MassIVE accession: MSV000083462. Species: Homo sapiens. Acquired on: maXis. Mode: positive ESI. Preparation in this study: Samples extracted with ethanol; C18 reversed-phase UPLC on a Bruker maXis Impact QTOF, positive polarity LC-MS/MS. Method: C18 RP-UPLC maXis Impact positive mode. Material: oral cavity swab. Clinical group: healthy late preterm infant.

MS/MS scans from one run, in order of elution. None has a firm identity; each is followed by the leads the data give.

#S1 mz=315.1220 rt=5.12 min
[149.060, 100 C9H9O2+ (piece *CCOC(=O)c1ccccc1) / 105.034, 39 C7H5O+ benzoyl / 150.063, 10]
Likely Diethylene glycol dibenzoate, O=C(OCCOCCOC(=O)c1ccccc1)c1ccccc1 (C18H18O5, [M+H]+). This scan alone may not settle the call. (p = 0.82).
Candidates for C18H18O5 [M+H]+, with the chance of each: 0.82 Diethylene glycol dibenzoate, O=C(OCCOCCOC(=O)c1ccccc1)c1ccccc1; 0.18 not listed

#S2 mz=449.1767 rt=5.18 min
[449.176, 100 C21H30NaO9+ precursor / 229.069, 37 C8H14NaO6+ / 149.058, 23 C7H10NaO2+ / 327.141, 21 C14H24NaO7+ / 447.269, 19 / 447.237, 18 / 387.205, 8 / 285.065, 7 C12H13O8+ / 135.118, 7 C10H15+ / 149.021, 7 C6H6NaO3+]
Tentative composition C21H30NaO9+. This scan alone may not settle the call. (p = 0.83)

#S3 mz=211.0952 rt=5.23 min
[105.034, 100 C7H5O+ benzoyl / 149.059, 55 C9H9O2+ (piece *CCOC(=O)c1ccccc1) / 106.037, 12 / 95.048, 10 C6H7O+]
Likely 2-(2-Hydroxyethoxy)ethyl benzoate, O=C(OCCOCCO)c1ccccc1 (C11H14O4, [M+H]+). Class: Benzene and substituted derivatives. (p = 0.75).
Candidates for C11H14O4 [M+H]+, with the chance of each: 0.75 2-(2-Hydroxyethoxy)ethyl benzoate, O=C(OCCOCCO)c1ccccc1; 0.25 not listed
